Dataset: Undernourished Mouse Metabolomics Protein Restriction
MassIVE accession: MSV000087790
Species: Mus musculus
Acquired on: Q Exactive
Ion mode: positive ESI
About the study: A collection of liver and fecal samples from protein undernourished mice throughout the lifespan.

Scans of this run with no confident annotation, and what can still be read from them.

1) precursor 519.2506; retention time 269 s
272.1284/1000 (C16H18NO3+); 288.1233/307 (C16H18NO4+); 382.1652/274 (C22H24NO5+ (loss of C8H11NO)); 138.0916/261 (C8H12NO+); 107.0494/131 (C7H7O+)
123.0444/125 (C7H7O2+); 86.0965/111 (C5H12N+); 519.2499/98 (precursor); 120.0810/96 (C8H10N+); 173.1289/83 (C8H17N2O2+)
154.0867/76 (C8H12NO2+); 254.1175/63 (C16H16NO2+); 94.0653/50 (C6H8N+); 212.1072/44 (C14H14NO+); 260.1280/36
201.1239/33; 179.0943/31; 397.2129/28; 276.1224/28; 136.0758/28
200.1074/27; 137.0602/25; 70.0652/23; 174.1326/21; 257.1048/20
Best ion formula, uncertain: C30H35N2O6+. Estimated probability 0.66.

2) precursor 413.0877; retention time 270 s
277.0344/1000 (C13H9O7+ (loss of C8H8O2)); 182.1180/862; 307.2017/741; 122.0966/695; 153.0184/460 (C7H5O4+)
165.0187/421 (C8H5O4+); 107.0492/391 (C7H7O+); 113.0235/348 (C5H5O3+); 125.0235/254 (C6H5O3+); 97.0287/192 (C5H5O2+)
247.1810/185; 395.0766/165 (C21H15O8+ (loss of H2O)); 271.0596/163 (C15H11O5+ (loss of C6H6O4)); 164.1073/106; 180.1024/92
83.0856/78; 183.0292/77 (C8H7O5+); 413.0875/72 (precursor); 287.1051/70; 105.0337/64 (C7H5O+)
181.1050/63; 288.1600/60; 126.0917/60; 179.0344/58 (C9H7O4+); 105.0702/45 (C8H9+)
121.0285/45 (C7H5O2+); 189.0190/43; 288.1126/43; 70.0652/42; 71.0130/42 (C3H3O2+)
162.0919/41; 215.0708/40 (C13H11O3+ (loss of C8H6O6)); 283.1123/39; 123.0442/39; 55.0180/33
149.0346/33
Ion C21H17O9+, likely [M+H]+ of C21H16O9; structure open. A better scan would help confirm this. Estimated probability 0.90.

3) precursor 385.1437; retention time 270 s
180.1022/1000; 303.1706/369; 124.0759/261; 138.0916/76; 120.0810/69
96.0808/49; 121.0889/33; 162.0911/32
Formula candidates: C17H25N2O6S+, score 0.56. Top candidate: [M+H]+ of C17H24N2O6S. If C17H25N2O6S+: peaks explained: 303.1706 C17H23N2O3+, 180.1022 C10H14NO2+, 138.0916 C8H12NO+, 124.0759 C7H10NO+, 120.0810 C8H10N+, 96.0808 C6H10N+. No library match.
